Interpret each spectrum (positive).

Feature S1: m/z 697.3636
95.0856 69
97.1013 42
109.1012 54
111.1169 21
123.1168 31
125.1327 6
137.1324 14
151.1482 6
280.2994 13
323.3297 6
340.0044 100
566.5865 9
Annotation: Fragments with one fitting formula: 151.1482 C11H19+, 137.1324 C10H17+, 125.1327 C9H17+, 123.1168 C9H15+, 111.1169 C8H15+, 109.1012 C8H13+, 97.1013 C7H13+, 95.0856 C7H11+. Formula: undetermined. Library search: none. RT = 3599 s

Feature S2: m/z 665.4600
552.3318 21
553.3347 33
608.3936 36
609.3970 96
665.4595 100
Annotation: Mass differences fit C4H8 to 609.3970. Ranked ion formulas (unconfirmed): C38H65O9+ (89% of fragment height). If right, neutral C38H64O9, [M+H]+. Assuming C38H65O9+: main product ions: 609.3970 C34H57O9+, 553.3347 C30H49O9+. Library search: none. RT = 3646 s

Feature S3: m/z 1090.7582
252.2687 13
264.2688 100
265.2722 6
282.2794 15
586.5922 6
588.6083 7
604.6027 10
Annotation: [M+H-H2O]+ of C58H109NO18; a weak lead is CCCCCCCCCCCCCC=CC(O)C(COC1OC(COC2OC(CO)C(OC3OC(CO)C(O)C(O)C3O)C(O)C2O)C(O)C(O)C1O)NC(=O)CCCCCCCCCCCCCCCCCCCCC or something close to it. Likely class: Sphingolipids. RT = 3593 s.
Candidates for C58H109NO18 [M+H-H2O]+, with the chance of each: CCCCCCCCCCCCCC=CC(O)C(COC1OC(CO)C(OC2OC(CO)C(OC3OC(CO)C(O)C(O)C3O)C(O)C2O)C(O)C1O)NC(=O)CCCCCCCCCCCCCCCCCCCCC 0.05; CCCCCCCCCCCCCC=CC(O)C(COC1OC(COC2OC(CO)C(OC3OC(CO)C(O)C(O)C3O)C(O)C2O)C(O)C(O)C1O)NC(=O)CCCCCCCCCCCCCCCCCCCCC 0.05; none of these 0.90
Peaks: 252.2687 C17H34N+; 264.2688 C18H34N+; 282.2794 C18H36NO+; 604.6027 C40H78NO2+

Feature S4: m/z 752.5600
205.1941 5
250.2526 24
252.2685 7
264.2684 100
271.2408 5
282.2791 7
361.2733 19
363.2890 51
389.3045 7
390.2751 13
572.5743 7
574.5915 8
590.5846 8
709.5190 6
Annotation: Ion formula probably C43H79NO7P+. RT = 3649 s.
Peaks: 205.1941 C15H25+; 250.2526 C17H32N+; 252.2685 C17H34N+; 264.2684 C18H34N+; 271.2408 C20H31+; 282.2791 C18H36NO+; 361.2733 C23H37O3+; 363.2890 C23H39O3+; 389.3045 C25H41O3+; 390.2751 C20H41NO4P+; 572.5743 C39H74NO+; 574.5915 C39H76NO+; 590.5846 C39H76NO2+; 709.5190 C41H74O7P+

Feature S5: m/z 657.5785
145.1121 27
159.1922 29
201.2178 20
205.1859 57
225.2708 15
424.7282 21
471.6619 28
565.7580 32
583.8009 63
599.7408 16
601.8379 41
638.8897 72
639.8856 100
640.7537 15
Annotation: Likely inorganic or metal-containing ion. RT = 3674 s

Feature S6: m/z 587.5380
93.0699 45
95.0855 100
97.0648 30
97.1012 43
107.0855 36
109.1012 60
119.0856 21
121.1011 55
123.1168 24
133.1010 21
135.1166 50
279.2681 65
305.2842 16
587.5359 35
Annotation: Ion formula probably C39H71O3+. RT = 3546 s.
Peaks: 93.0699 C7H9+; 95.0855 C7H11+; 97.0648 C6H9O+; 97.1012 C7H13+; 107.0855 C8H11+; 109.1012 C8H13+; 119.0856 C9H11+; 121.1011 C9H13+; 123.1168 C9H15+; 133.1010 C10H13+; 135.1166 C10H15+; 279.2681 C19H35O+; 305.2842 C21H37O+; 587.5359 C39H71O3+ precursor

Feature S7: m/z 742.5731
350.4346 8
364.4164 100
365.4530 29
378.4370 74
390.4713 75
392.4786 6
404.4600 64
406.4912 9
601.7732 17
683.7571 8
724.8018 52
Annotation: Ion formula probably C42H81NO7P+. Some main peaks are unassigned, so the spectrum may be mixed. RT = 3626 s

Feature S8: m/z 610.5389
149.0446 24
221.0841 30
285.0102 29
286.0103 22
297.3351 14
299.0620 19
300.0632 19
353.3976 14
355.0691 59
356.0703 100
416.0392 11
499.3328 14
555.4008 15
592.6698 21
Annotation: Likely siloxane background ion. This scan alone may not settle the call. RT = 3614 s

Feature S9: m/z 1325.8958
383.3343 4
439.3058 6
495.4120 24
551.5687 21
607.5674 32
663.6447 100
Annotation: Ion formula probably C84H127O8P2+. Another ion of the same compound would help confirm this. Some main peaks are unassigned, so the spectrum may be mixed. RT = 3569 s

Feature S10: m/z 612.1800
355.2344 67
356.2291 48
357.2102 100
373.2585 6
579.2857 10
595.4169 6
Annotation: Likely siloxane background ion. This scan alone may not settle the call. RT = 3553 s

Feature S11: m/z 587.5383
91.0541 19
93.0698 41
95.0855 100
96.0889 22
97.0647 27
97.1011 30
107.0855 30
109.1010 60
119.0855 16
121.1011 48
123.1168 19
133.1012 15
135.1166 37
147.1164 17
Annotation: Ion formula probably C39H71O3+. RT = 3516 s.
Peaks: 91.0541 C7H7+; 93.0698 C7H9+; 95.0855 C7H11+; 97.0647 C6H9O+; 97.1011 C7H13+; 107.0855 C8H11+; 109.1010 C8H13+; 119.0855 C9H11+; 121.1011 C9H13+; 123.1168 C9H15+; 133.1012 C10H13+; 135.1166 C10H15+; 147.1164 C11H15+

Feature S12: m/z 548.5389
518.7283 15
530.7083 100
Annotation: The ion is C36H70NO2+. This scan alone may not settle the call. Some main peaks are unassigned, so the spectrum may be mixed. RT = 3574 s

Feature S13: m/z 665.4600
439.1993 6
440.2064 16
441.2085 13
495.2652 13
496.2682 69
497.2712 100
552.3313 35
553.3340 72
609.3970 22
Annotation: Ion formula probably C42H64O4P+. The selected precursor is its M+2 isotope peak. RT = 3562 s

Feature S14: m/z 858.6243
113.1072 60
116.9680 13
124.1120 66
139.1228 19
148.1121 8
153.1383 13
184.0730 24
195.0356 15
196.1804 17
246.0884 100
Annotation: Fragments with one fitting formula: 153.1383 C9H17N2+, 148.1121 C10H14N+, 139.1228 C8H15N2+, 124.1120 C8H14N+, 113.1072 C6H13N2+. Formula: undetermined. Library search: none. RT = 3562 s

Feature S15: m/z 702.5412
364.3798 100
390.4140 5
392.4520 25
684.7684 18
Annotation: Ion formula probably C39H77NO7P+. This scan alone may not settle the call. Some main peaks are unassigned, so the spectrum may be mixed. RT = 3549 s

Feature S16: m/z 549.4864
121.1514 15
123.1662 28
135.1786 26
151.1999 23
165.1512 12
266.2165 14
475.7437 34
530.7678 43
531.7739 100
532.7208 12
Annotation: The ion is C35H65O4+. This scan alone may not settle the call. RT = 3556 s

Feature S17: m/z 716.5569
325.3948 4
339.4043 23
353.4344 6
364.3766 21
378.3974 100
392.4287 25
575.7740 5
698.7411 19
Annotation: The ion is C40H79NO7P+. This scan alone may not settle the call. Some main peaks are unassigned, so the spectrum may be mixed. RT = 3610 s

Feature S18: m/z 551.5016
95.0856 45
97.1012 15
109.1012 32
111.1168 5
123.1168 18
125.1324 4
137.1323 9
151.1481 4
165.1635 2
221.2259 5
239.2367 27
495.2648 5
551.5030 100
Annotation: The ion is C35H67O4+. Likely class: Glycerolipids. RT = 3692 s.
Peaks: 95.0856 C7H11+; 97.1012 C7H13+; 109.1012 C8H13+; 111.1168 C8H15+; 123.1168 C9H15+; 125.1324 C9H17+; 137.1323 C10H17+; 151.1481 C11H19+; 165.1635 C12H21+; 221.2259 C16H29+; 239.2367 C16H31O+; 551.5030 C35H67O4+ precursor

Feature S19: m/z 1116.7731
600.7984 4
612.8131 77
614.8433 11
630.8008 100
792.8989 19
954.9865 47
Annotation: Ion formula probably C60H110NO17+. This scan alone may not settle the call. Some main peaks are unassigned, so the spectrum may be mixed. RT = 3587 s

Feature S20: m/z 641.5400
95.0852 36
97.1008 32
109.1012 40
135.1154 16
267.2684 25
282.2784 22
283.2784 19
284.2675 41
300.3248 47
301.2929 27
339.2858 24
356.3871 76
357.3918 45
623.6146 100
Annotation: Likely inorganic or metal-containing ion. This scan alone may not settle the call. RT = 3634 s

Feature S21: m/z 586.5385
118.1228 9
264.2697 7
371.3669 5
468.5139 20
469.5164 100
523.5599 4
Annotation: Ion formula probably C35H72NO5+. This scan alone may not settle the call. RT = 3691 s

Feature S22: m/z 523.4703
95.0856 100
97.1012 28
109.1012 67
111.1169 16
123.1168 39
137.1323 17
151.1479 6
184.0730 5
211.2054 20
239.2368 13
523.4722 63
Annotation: Ion formula probably C33H63O4+. RT = 3533 s.
Peaks: 95.0856 C7H11+; 97.1012 C7H13+; 109.1012 C8H13+; 111.1169 C8H15+; 123.1168 C9H15+; 137.1323 C10H17+; 151.1479 C11H19+; 211.2054 C14H27O+; 239.2368 C16H31O+; 523.4722 C33H63O4+ precursor

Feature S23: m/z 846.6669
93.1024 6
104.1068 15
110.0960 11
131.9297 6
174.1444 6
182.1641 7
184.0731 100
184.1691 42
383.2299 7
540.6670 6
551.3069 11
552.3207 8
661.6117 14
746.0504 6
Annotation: Fragments with one fitting formula: 110.0960 C7H12N+, 104.1068 C5H14NO+. Formula: undetermined. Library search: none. RT = 3587 s

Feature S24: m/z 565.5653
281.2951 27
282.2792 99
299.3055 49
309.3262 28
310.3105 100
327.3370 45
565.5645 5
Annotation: Likely N-[2-(hexadecanoylamino)ethyl]octadecanamide, CCCCCCCCCCCCCCCCCC(=O)NCCNC(=O)CCCCCCCCCCCCCCC or a close isomer (C36H72N2O2, [M+H]+). Likely class: Fatty Acyls. RT = 3655 s.
Candidates for C36H72N2O2 [M+H]+, with the chance of each: N-[2-(hexadecanoylamino)ethyl]octadecanamide, CCCCCCCCCCCCCCCCCC(=O)NCCNC(=O)CCCCCCCCCCCCCCC 0.73; none of these 0.27
Peaks: 281.2951 C18H37N2+; 282.2792 C18H36NO+; 299.3055 C18H39N2O+; 309.3262 C20H41N2+; 310.3105 C20H40NO+; 327.3370 C20H43N2O+; 565.5645 C36H73N2O2+ precursor

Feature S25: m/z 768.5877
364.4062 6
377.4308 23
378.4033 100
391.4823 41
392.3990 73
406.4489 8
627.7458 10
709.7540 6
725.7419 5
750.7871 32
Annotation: Ion formula probably C44H83NO7P+. Some main peaks are unassigned, so the spectrum may be mixed. RT = 3687 s

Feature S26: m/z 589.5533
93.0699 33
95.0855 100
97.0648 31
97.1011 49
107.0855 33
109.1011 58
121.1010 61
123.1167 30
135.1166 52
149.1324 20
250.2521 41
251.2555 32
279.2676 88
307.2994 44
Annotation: Ion C39H73O3+, likely [M+H]+ of C39H72O3; structure open. RT = 3665 s.
Peaks: 93.0699 C7H9+; 95.0855 C7H11+; 97.0648 C6H9O+; 97.1011 C7H13+; 107.0855 C8H11+; 109.1011 C8H13+; 121.1010 C9H13+; 123.1167 C9H15+; 135.1166 C10H15+; 149.1324 C11H17+; 279.2676 C19H35O+; 307.2994 C21H39O+

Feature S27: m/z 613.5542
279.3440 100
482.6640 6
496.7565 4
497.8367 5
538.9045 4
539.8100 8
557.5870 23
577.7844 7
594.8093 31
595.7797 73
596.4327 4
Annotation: Likely inorganic or metal-containing ion. RT = 3613 s

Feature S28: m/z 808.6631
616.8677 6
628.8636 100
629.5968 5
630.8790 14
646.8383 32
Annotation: The ion is C48H90NO8+. This scan alone may not settle the call. Some main peaks are unassigned, so the spectrum may be mixed. RT = 3672 s

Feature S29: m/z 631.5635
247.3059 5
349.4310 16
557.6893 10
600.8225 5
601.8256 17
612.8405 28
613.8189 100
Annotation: Likely inorganic or metal-containing ion. This scan alone may not settle the call. RT = 3590 s

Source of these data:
Sample origin: Homo sapiens
Mass spectrometer: LTQ Orbitrap Velos
Sample metadata: time: 12 h; material: primary human airway epithelial cells; method: lipidomics LC-MS/MS positive mode, HSS T3 column, LTQ Orbitrap Velos; treatment: icMERS-CoV infection
Study: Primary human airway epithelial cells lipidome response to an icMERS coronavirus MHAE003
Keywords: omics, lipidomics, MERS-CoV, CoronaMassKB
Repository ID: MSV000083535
